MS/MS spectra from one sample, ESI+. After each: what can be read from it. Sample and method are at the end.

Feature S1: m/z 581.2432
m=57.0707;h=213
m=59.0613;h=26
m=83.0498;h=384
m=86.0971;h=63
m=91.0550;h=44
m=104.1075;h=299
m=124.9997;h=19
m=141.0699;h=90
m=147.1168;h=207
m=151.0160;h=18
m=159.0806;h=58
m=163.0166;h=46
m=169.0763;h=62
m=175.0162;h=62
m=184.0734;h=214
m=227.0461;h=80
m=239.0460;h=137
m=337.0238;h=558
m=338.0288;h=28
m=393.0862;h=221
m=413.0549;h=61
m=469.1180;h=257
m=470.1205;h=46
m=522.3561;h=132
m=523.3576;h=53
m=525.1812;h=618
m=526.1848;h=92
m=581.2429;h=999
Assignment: Precursor loses C4H8 to 525.1812. Low-mass fragments fit 147.1168 C11H15+, 141.0699 C11H9+, 104.1075 C5H14NO+, 91.0550 C7H7+, 86.0971 C5H12N+, 83.0498 C5H7O+, 57.0707 C4H9+. Possible markers: 104.1075 (choline). It comes off at 101 s.

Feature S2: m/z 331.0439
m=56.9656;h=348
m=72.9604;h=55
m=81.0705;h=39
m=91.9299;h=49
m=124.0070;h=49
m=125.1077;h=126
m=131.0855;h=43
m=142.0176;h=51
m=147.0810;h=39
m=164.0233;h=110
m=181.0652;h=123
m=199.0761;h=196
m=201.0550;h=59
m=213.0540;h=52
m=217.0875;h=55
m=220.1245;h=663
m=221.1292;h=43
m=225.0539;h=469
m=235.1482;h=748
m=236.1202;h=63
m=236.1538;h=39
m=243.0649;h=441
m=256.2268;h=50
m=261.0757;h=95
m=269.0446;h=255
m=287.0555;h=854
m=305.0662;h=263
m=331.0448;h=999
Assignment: Precursor loses CO2 to 287.0555. Low-mass fragments fit 125.1077 C7H13N2+. It comes off at 104 s.

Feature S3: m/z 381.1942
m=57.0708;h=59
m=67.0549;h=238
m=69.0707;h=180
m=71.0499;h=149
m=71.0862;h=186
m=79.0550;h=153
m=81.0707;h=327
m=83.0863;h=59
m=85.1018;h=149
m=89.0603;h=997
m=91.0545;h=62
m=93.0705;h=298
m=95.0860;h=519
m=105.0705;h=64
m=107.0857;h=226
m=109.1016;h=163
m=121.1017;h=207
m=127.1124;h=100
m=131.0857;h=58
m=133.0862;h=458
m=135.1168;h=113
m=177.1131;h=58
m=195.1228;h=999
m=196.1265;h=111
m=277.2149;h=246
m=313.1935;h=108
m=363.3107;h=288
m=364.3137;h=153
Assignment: Low-mass fragments fit 135.1168 C10H15+, 131.0857 C10H11+, 121.1017 C9H13+, 109.1016 C8H13+, 107.0857 C8H11+, 105.0705 C8H9+, 95.0860 C7H11+, 93.0705 C7H9+, 91.0545 C7H7+, 89.0603 C4H9O2+, 85.1018 C6H13+, 83.0863 C6H11+, 81.0707 C6H9+, 79.0550 C6H7+, 71.0862 C5H11+, 71.0499 C4H7O+, 69.0707 C5H9+, 67.0549 C5H7+, 57.0708 C4H9+. Possible markers: 89.0603 (polyethylene glycol unit). Candidate ion formulas, none certain: C17H33O7S+, score 0.08. It comes off at 103 s.

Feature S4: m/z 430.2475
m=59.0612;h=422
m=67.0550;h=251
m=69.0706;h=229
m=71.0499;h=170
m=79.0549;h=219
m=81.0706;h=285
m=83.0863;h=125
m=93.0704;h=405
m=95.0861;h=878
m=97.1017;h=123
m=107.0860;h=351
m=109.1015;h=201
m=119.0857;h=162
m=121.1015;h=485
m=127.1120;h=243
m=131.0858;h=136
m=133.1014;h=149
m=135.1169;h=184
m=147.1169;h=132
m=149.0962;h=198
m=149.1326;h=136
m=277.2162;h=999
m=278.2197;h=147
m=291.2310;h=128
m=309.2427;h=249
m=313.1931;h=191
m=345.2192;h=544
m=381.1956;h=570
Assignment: Low-mass fragments fit 149.1326 C11H17+, 147.1169 C11H15+, 135.1169 C10H15+, 133.1014 C10H13+, 131.0858 C10H11+, 121.1015 C9H13+, 119.0857 C9H11+, 109.1015 C8H13+, 107.0860 C8H11+, 97.1017 C7H13+, 95.0861 C7H11+, 93.0704 C7H9+, 83.0863 C6H11+, 81.0706 C6H9+, 79.0549 C6H7+, 71.0499 C4H7O+, 69.0706 C5H9+, 67.0550 C5H7+, 59.0612 C2H7N2+. Candidate ion formulas, none certain: C27H32N3O2+, score 0.13. It comes off at 97 s.

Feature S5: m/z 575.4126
m=91.0551;h=5 C7H7+
m=119.0858;h=126 C9H11+
m=133.0649;h=27 C9H9O+
m=393.2088;h=7 C16H34NaO9+
m=531.2737;h=20
m=575.4128;h=999 precursor
Assignment: Likely formula C29H60O9 ([M+Na]+, ion C29H60NaO9+). Class: Organooxygen compounds. This ion alone may not settle the call. It comes off at 101 s.

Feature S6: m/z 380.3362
m=57.0708;h=23
m=67.0549;h=14
m=69.0706;h=12
m=71.0862;h=16
m=81.0706;h=17
m=85.1018;h=23
m=89.0603;h=812
m=90.0636;h=23
m=93.0706;h=23
m=95.0860;h=44 C7H11+
m=102.1281;h=20
m=107.0707;h=69 C4H11O3+
m=107.0860;h=19
m=121.1014;h=21
m=127.1120;h=11
m=133.0861;h=316
m=134.0893;h=18
m=151.0966;h=59 C6H15O4+
m=177.1123;h=54
m=195.1227;h=999 C8H19O5+
m=196.1262;h=54
m=264.2686;h=19
m=277.2166;h=29
m=363.3103;h=37
Assignment: [M+NH4]+ of C20H42O5; a weak lead is 3,6,9,12-Tetraoxatetracosan-1-ol, CCCCCCCCCCCCOCCOCCOCCOCCO or something close to it. Class: Organooxygen compounds. It comes off at 96 s.
Ranked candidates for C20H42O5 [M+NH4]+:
  3,6,9,12-Tetraoxatetracosan-1-ol, CCCCCCCCCCCCOCCOCCOCCOCCO (69%)
  2-[2-[2-(2-dodecan-2-yloxyethoxy)ethoxy]ethoxy]ethanol, CCCCCCCCCCC(C)OCCOCCOCCOCCO (9%)
  2-[2-[2-(2-dodecan-3-yloxyethoxy)ethoxy]ethoxy]ethanol, CCCCCCCCCC(CC)OCCOCCOCCOCCO (6%)
  not listed (16%)

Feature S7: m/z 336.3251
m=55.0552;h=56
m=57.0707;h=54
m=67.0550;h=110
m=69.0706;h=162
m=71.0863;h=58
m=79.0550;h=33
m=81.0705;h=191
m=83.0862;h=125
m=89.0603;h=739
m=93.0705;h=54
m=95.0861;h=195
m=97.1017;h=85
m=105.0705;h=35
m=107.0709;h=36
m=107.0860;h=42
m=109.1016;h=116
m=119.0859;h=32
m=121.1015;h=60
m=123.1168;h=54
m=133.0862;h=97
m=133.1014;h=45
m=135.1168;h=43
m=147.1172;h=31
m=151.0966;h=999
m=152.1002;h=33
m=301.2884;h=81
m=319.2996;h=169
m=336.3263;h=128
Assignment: Ion formula probably C22H42NO+. This scan alone may not settle the call. Much of the strong signal is not assigned to this ion. It comes off at 100 s.

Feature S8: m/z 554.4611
m=52.8990;h=18
m=59.0612;h=80
m=60.0365;h=16
m=86.0972;h=31
m=88.1127;h=46
m=89.0603;h=599
m=95.0862;h=27
m=104.1077;h=146
m=133.0862;h=356
m=143.9547;h=23
m=177.1127;h=44
m=184.0731;h=207
m=253.7766;h=25
m=255.2327;h=74 C16H31O2+
m=327.2018;h=829 C14H31O8+
m=328.2063;h=32
m=496.3409;h=45
m=509.4125;h=21
m=554.4637;h=999 precursor
Assignment: Likely formula C29H60O8 ([M+NH4]+, ion C29H64NO8+). This scan alone may not settle the call. It comes off at 104 s.
Ranked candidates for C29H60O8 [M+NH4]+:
  CCCCCCCCCCCCCCCOCCOCCOCCOCCOCCOCCOCCO (17%)
  CCCCCCCCCCCCCC(C)OCCOCCOCCOCCOCCOCCOCCO (in silico) (5%)
  not listed (78%)

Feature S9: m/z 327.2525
m=57.0707;h=999 C4H9+
m=58.0739;h=28
m=67.0551;h=183 C5H7+
m=69.0704;h=30
m=71.0862;h=12
m=81.0705;h=60 C6H9+
m=83.0861;h=26
m=89.0603;h=16
m=89.1079;h=12
m=95.0861;h=25
m=103.0757;h=18
m=109.1014;h=230 C8H13+
m=110.1048;h=16
m=127.1120;h=581 C8H15O+
m=128.1153;h=17
m=327.2530;h=649 precursor
Assignment: Ion formula probably C19H35O4+. It comes off at 101 s.

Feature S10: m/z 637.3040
m=57.0707;h=235 C4H9+
m=83.0498;h=416 C5H7O+
m=91.0548;h=63 C7H7+
m=105.0704;h=32
m=133.1013;h=27
m=141.0699;h=53 C11H9+
m=147.1168;h=347 C11H15+
m=151.0154;h=52 C4H8O4P+
m=159.0805;h=43 C11H11O+
m=163.0155;h=58 C5H8O4P+
m=169.0760;h=50
m=175.0154;h=65 C6H8O4P+
m=227.0465;h=64 C10H12O4P+
m=239.0466;h=120
m=260.9915;h=25
m=295.1095;h=36
m=337.0235;h=802
m=338.0267;h=50
m=393.0862;h=373 C15H23O8P2+
m=394.0896;h=43
m=413.0543;h=37
m=469.1176;h=193 C21H27O8P2+
m=470.1192;h=32
m=525.1807;h=518 C25H35O8P2+
m=526.1832;h=81
m=581.2427;h=973 C29H43O8P2+ loss of C4H8
m=582.2465;h=190
m=637.3052;h=999 precursor
Assignment: Ion formula probably C33H51O8P2+. It comes off at 98 s.

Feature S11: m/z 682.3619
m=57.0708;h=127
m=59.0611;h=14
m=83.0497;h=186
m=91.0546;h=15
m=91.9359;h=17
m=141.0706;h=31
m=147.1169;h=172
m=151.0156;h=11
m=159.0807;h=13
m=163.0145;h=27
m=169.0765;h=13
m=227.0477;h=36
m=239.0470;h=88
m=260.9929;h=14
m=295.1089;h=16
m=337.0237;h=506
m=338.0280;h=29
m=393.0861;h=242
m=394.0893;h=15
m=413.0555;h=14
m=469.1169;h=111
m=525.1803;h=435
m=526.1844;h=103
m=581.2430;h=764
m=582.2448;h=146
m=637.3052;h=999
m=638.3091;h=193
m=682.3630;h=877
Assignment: Precursor loses C2H7N to 637.3052. Low-mass fragments fit 147.1169 C11H15+, 83.0497 C5H7O+, 57.0708 C4H9+. It comes off at 98 s.

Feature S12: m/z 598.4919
m=52.8981;h=19
m=57.0708;h=62 C4H9+
m=59.0612;h=96
m=88.1128;h=61
m=89.0603;h=605
m=104.1079;h=36
m=121.1011;h=26 C9H13+
m=131.0703;h=27 C6H11O3+
m=133.0861;h=381
m=177.1127;h=182
m=184.0742;h=152
m=210.1526;h=26
m=255.2329;h=48 C16H31O2+
m=283.1773;h=32 C12H27O7+
m=292.9935;h=26
m=371.2270;h=605 C16H35O9+
m=513.2603;h=31
m=525.1783;h=50
m=534.4105;h=30
m=581.2421;h=191
m=598.4884;h=999 precursor
Assignment: Ion formula probably C31H68NO9+. It comes off at 103 s.
Ranked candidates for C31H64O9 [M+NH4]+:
  CCCCCCCCCCCCCCCOCCOCCOCCOCCOCCOCCOCCOCCO (41%)
  not listed (59%)

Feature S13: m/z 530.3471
m=57.0706;h=34
m=67.0549;h=22
m=69.0342;h=34
m=69.0706;h=56 C5H9+
m=79.0548;h=33
m=81.0705;h=52 C6H9+
m=83.0498;h=23
m=83.0861;h=31
m=85.0290;h=36
m=85.0654;h=115 C5H9O+
m=91.0548;h=111 C7H7+
m=93.0703;h=24
m=109.0650;h=27
m=111.0806;h=58 C7H11O+
m=119.0859;h=152 C9H11+
m=127.0755;h=65 C7H11O2+
m=133.0648;h=29
m=133.1014;h=999 C10H13+
m=134.1048;h=64
m=147.0804;h=27
m=149.0962;h=272 C10H13O+
m=153.0909;h=84 C9H13O2+
m=171.1015;h=185 C9H15O3+
m=189.1122;h=193 C9H17O4+
m=337.2004;h=75 C19H29O5+
m=485.2902;h=137 C29H41O6+ loss of C2H7N
m=486.2951;h=43
m=530.3492;h=50 precursor
Assignment: Likely formula C31H44O6 ([M+NH4]+, ion C31H48NO6+). Class: Benzene and substituted derivatives. It comes off at 96 s.

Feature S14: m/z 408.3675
m=57.0707;h=67 C4H9+
m=59.0612;h=146
m=71.0863;h=10
m=74.0970;h=18
m=88.1125;h=40
m=89.0603;h=434
m=90.0638;h=11
m=107.0708;h=18
m=116.0534;h=53
m=133.0860;h=215
m=134.0895;h=14
m=151.0970;h=20
m=172.1152;h=123
m=177.1127;h=50
m=195.1228;h=999 C8H19O5+
m=196.1264;h=46
m=239.1484;h=99
m=251.0467;h=11
m=263.0446;h=11
m=323.0671;h=51
m=363.3098;h=125 C20H43O5+ loss of C2H7N
m=363.3481;h=10
m=364.3138;h=11
m=367.0559;h=108
m=408.3716;h=278 precursor
Assignment: Likely formula C22H46O5 ([M+NH4]+, ion C22H50NO5+). Class: Organooxygen compounds. It comes off at 96 s.
Ranked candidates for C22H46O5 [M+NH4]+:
  2-[2-[2-(2-tetradecoxyethoxy)ethoxy]ethoxy]ethanol, CCCCCCCCCCCCCCOCCOCCOCCOCCO (21%)
  CCCCCCCCCCCCC(C)OCCOCCOCCOCCO (in silico) (3%)
  not listed (76%)

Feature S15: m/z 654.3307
m=57.0707;h=153 C4H9+
m=83.0497;h=201 C5H7O+
m=91.0548;h=34
m=141.0699;h=34
m=147.1168;h=222 C11H15+
m=151.0155;h=21
m=159.0806;h=23
m=161.1325;h=18
m=163.0155;h=34
m=169.0762;h=25
m=175.0154;h=33
m=227.0465;h=37
m=239.0464;h=85
m=260.9921;h=14
m=295.1092;h=19
m=337.0233;h=546
m=338.0267;h=47
m=393.0859;h=241 C15H23O8P2+
m=394.0893;h=20
m=413.0540;h=23
m=469.1173;h=105 C21H27O8P2+
m=470.1191;h=15
m=525.1802;h=402 C25H35O8P2+
m=526.1841;h=82
m=581.2426;h=713 C29H43O8P2+ loss of C4H11N
m=582.2463;h=169
m=637.3049;h=999 C33H51O8P2+ loss of NH3
m=638.3084;h=257
Assignment: [M+NH4]+ of C33H50O8P2; best candidate, uncertain: CC(C)(C)c1ccc(OP2(=O)OCC3(CO2)COP(=O)(Oc2ccc(C(C)(C)C)cc2C(C)(C)C)OC3)c(C(C)(C)C)c1. It comes off at 98 s.
Ranked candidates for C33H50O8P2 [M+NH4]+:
  CC(C)(C)c1ccc(OP2(=O)OCC3(CO2)COP(=O)(Oc2ccc(C(C)(C)C)cc2C(C)(C)C)OC3)c(C(C)(C)C)c1 (64%)
  not listed (36%)

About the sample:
Organism: Homo sapiens
Study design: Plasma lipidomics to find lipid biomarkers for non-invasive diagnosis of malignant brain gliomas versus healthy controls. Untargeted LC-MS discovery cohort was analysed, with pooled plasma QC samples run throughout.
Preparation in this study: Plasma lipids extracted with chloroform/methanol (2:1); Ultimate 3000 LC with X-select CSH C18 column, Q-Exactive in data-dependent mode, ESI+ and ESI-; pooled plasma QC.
Sample: extract: chloroform/methanol (2:1); material: plasma
Project: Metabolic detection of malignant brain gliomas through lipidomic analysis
Tags: Malignant brain gliomas, Lipidomics
